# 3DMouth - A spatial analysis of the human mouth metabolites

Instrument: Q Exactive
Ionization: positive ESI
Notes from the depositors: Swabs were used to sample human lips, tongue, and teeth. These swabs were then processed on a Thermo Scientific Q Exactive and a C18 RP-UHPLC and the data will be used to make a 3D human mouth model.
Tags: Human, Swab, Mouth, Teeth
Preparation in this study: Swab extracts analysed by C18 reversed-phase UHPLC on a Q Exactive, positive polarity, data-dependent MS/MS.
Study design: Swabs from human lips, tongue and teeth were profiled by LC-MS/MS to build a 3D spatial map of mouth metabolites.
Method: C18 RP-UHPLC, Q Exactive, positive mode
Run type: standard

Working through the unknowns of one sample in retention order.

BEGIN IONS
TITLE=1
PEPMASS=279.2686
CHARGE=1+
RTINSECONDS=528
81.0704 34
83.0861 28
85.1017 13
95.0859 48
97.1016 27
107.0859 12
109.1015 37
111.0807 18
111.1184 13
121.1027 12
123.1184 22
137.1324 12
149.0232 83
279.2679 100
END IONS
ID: Assigned ions: 109.1015 C8H13+, 95.0859 C7H11+, 83.0861 C6H11+, 81.0704 C6H9+. Composition C19H35O+; not identified further.

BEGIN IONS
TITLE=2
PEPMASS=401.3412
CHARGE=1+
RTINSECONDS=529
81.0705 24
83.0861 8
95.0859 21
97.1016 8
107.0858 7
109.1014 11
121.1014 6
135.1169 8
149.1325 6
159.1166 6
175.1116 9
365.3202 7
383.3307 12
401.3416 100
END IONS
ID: Fragment formulas: 383.3307 C27H43O+, 95.0859 C7H11+, 81.0705 C6H9+. [M+H]+ of C27H44O2; probably 7-Oxocholesterol, CC(C)CCCC(C)C1CCC2C3C(=O)C=C4CC(O)CCC4(C)C3CCC12C or a near isomer.
Structure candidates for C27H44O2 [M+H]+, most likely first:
- 0.44 7-Oxocholesterol, CC(C)CCCC(C)C1CCC2C3C(=O)C=C4CC(O)CCC4(C)C3CCC12C
- 0.06 CC(C)CCCC(C)C1CCC2C3C(=O)C4OC45CCCCC5(C)C3CCC12C
- 0.04 7-Dehydrocholesterol 5,6-oxide, CC(C)CCCC(C)C1CCC2C3=CC4OC45CC(O)CCC5(C)C3CCC21C
- 0.46 other

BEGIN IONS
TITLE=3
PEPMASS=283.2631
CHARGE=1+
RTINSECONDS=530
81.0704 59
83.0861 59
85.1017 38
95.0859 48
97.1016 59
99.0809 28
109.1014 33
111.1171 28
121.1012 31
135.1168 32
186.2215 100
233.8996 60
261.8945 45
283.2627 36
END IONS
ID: Composition C18H35O2+; not identified further. A better scan would help confirm this.

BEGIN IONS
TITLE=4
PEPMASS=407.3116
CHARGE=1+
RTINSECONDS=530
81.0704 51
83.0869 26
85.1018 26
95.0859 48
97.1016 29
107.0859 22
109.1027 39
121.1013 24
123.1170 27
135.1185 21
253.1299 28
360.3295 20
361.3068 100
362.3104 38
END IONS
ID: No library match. Tentative formulas, best first: C20H43N2O6+, score 0.48. Neutral losses: CH2O2 to 361.3068. By mass alone: 121.1013 C9H13+, 107.0859 C8H11+, 97.1016 C7H13+, 95.0859 C7H11+, 85.1018 C6H13+, 81.0704 C6H9+.

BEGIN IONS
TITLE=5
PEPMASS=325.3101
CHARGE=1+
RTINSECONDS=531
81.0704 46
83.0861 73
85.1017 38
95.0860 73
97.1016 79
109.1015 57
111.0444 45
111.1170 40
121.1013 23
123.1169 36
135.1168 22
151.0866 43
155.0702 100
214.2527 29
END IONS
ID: Fragment formulas: 97.1016 C7H13+, 83.0861 C6H11+. Ion C21H41O2+, likely [M+H]+ of C21H40O2; structure open.

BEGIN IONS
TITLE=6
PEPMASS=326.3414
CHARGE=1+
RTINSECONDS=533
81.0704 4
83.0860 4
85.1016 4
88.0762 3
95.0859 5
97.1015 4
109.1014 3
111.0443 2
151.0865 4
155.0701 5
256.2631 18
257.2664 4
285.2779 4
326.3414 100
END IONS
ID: Peaks explained: 256.2631 C16H34NO+, 95.0859 C7H11+. [M+H]+ of C21H43NO; probably amylamine-C16:0, CCCCCCCCCCCCCCCC(=O)NCCCCC or a near isomer.

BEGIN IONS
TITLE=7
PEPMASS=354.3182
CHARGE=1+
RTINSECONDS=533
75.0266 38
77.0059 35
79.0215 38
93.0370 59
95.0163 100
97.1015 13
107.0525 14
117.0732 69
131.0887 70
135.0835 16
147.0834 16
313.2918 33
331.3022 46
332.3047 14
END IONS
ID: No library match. Formula: undetermined. By mass alone: 97.1015 C7H13+.

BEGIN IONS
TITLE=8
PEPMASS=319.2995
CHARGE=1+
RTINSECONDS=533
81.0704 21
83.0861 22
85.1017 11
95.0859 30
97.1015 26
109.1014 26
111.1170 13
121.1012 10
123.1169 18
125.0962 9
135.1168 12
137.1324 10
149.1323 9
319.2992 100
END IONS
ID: Main product ions: 109.1014 C8H13+, 95.0859 C7H11+. Ion C22H39O+, likely [M+H-H2O]+ of C22H40O2; structure open.

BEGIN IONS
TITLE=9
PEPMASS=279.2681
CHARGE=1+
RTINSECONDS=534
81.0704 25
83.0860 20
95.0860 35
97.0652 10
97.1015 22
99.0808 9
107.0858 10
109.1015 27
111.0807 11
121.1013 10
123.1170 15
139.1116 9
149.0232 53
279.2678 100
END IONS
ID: Main product ions: 109.1015 C8H13+, 97.1015 C7H13+, 95.0860 C7H11+, 81.0704 C6H9+. Composition C19H35O+; not identified further.

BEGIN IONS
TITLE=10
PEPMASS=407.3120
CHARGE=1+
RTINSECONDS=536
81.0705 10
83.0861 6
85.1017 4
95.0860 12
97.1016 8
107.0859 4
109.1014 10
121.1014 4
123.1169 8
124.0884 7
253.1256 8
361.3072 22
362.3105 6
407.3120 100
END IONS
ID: Tentative composition C23H44NaO4+. Another ion of the same compound would help confirm this.

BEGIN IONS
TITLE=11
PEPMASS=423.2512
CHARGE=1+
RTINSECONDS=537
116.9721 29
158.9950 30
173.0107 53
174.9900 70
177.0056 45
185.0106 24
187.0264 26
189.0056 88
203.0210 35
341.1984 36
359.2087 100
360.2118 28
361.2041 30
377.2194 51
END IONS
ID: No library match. Formula: undetermined.

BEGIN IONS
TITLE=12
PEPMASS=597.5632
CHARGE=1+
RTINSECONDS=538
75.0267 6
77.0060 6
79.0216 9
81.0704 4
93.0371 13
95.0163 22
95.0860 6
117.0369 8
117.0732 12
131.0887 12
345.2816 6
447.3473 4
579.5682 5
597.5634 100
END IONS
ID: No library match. Tentative formulas, best first: C38H77O2S+, score 0.86. The first would be C38H76O2S as [M+H]+. If C38H77O2S+: main product ions: 131.0887 C7H15S+, 117.0732 C6H13S+, 95.0163 C2H7O2S+, 93.0371 C3H9OS+.

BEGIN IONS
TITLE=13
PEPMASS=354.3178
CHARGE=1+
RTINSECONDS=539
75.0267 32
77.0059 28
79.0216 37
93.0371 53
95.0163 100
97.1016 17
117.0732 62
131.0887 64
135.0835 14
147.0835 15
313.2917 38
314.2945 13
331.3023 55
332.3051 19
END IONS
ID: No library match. Formula: undetermined. By mass alone: 97.1016 C7H13+.

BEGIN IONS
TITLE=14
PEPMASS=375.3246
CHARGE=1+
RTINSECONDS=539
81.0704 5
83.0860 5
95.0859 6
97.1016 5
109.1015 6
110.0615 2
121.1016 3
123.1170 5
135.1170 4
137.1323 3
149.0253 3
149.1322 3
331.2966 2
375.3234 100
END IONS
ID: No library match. Formula: undetermined. By mass alone: 137.1323 C10H17+, 135.1170 C10H15+, 121.1016 C9H13+, 109.1015 C8H13+, 97.1016 C7H13+, 95.0859 C7H11+, 83.0860 C6H11+, 81.0704 C6H9+.

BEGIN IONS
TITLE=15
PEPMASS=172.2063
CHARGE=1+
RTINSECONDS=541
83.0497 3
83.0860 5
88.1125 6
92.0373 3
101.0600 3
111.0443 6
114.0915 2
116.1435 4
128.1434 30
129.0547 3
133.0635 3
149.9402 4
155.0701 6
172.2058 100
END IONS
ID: Peaks explained: 128.1434 C8H18N+, 88.1125 C5H14N+. Ion C11H26N+, likely [M+H]+ of C11H25N; structure open.

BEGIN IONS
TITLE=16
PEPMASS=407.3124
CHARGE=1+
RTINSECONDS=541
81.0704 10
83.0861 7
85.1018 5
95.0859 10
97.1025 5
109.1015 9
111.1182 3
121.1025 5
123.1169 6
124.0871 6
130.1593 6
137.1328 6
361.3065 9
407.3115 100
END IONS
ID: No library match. Tentative formulas, best first: C21H39N6O2+, score 0.15. By mass alone: 137.1328 C10H17+, 130.1593 C8H20N+, 124.0871 C6H10N3+, 109.1015 C8H13+, 95.0859 C7H11+, 85.1018 C6H13+, 83.0861 C6H11+, 81.0704 C6H9+.

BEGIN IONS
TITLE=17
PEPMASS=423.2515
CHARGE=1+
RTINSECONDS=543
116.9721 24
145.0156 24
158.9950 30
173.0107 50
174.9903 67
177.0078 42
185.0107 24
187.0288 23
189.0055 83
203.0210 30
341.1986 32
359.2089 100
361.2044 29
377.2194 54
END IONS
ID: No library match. Formula: undetermined.

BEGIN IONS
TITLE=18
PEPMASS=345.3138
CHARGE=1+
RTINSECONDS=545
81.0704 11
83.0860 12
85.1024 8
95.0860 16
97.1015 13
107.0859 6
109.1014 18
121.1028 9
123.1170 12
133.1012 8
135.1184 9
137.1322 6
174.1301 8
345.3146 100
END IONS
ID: Tentative composition C22H42NaO+. Another ion of the same compound would help confirm this.

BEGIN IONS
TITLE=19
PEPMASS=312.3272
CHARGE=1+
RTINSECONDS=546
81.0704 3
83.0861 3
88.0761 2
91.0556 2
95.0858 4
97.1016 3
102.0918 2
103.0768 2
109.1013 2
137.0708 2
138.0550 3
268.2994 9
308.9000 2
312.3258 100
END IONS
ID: Fragment formulas: 268.2994 C18H38N+, 95.0858 C7H11+. Ion C20H42NO+, likely [M+H]+ of C20H41NO; structure open.

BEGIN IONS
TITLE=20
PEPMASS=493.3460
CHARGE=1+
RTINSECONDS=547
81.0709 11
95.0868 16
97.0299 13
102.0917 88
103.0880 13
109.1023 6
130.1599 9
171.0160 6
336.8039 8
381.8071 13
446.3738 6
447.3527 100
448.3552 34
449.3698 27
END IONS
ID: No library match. Formula: undetermined. By mass alone: 130.1599 C8H20N+, 102.0917 C5H12NO+.

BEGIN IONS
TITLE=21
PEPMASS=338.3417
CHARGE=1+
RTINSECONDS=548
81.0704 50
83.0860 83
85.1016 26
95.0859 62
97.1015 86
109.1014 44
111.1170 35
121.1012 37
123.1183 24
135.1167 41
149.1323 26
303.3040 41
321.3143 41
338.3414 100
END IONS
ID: Ion C22H44NO+, likely [M+H]+ of C22H43NO; structure open. Likely class: Fatty Acyls.

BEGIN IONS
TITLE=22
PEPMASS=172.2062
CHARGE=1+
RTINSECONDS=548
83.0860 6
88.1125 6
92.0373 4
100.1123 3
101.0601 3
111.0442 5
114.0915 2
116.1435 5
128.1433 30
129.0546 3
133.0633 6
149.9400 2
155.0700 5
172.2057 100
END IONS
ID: Assigned ions: 128.1433 C8H18N+, 88.1125 C5H14N+. Ion C11H26N+, likely [M+H]+ of C11H25N; structure open. Likely class: Organonitrogen compounds.

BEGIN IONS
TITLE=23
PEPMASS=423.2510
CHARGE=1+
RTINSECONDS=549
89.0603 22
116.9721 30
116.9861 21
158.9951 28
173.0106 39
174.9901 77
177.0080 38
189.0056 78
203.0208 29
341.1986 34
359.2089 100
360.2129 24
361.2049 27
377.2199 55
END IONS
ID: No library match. Formula: undetermined. By mass alone: 89.0603 C4H9O2+.

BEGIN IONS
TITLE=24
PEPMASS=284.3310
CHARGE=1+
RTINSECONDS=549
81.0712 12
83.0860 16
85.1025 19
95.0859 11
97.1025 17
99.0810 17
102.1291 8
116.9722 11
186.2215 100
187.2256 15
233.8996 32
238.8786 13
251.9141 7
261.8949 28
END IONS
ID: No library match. Formula: undetermined. By mass alone: 83.0860 C6H11+.

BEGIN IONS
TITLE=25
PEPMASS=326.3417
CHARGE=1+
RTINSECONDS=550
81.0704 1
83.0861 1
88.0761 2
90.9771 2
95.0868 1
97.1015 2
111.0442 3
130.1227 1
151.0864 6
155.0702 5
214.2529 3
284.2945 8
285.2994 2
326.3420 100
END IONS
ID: Fragment formulas: 284.2945 C18H38NO+, 214.2529 C14H32N+. Ion C21H44NO+, likely [M+H]+ of C21H43NO; structure open.

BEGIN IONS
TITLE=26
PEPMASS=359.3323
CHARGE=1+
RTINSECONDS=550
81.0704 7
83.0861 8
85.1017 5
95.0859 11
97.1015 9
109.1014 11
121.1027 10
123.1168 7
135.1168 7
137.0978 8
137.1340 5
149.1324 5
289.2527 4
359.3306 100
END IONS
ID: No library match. Formula: undetermined. By mass alone: 149.1324 C11H17+, 135.1168 C10H15+, 109.1014 C8H13+, 97.1015 C7H13+, 95.0859 C7H11+, 85.1017 C6H13+, 83.0861 C6H11+, 81.0704 C6H9+.

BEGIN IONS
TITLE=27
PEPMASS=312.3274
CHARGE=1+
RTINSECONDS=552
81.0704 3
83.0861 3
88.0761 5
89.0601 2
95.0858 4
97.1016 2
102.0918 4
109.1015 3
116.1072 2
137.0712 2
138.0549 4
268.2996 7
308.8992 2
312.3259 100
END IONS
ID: Fragments: 268.2996 C18H38N+, 88.0761 C4H10NO+. Ion C20H42NO+, likely [M+H]+ of C20H41NO; structure open.

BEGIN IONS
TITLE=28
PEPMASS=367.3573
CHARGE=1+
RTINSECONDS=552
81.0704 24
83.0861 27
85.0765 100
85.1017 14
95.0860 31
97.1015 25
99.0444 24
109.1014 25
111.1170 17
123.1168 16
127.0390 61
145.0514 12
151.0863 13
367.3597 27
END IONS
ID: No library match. Formula: undetermined. By mass alone: 127.0390 C6H7O3+, 109.1014 C8H13+, 99.0444 C5H7O2+, 97.1015 C7H13+, 95.0860 C7H11+, 85.0765 C4H9N2+, 83.0861 C6H11+, 81.0704 C6H9+.

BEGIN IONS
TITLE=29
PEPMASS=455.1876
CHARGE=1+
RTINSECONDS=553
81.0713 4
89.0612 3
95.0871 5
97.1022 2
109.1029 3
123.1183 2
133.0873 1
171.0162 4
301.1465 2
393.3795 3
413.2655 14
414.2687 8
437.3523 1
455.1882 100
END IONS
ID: Tentative composition C20H32NaO10+. Another ion of the same compound would help confirm this.
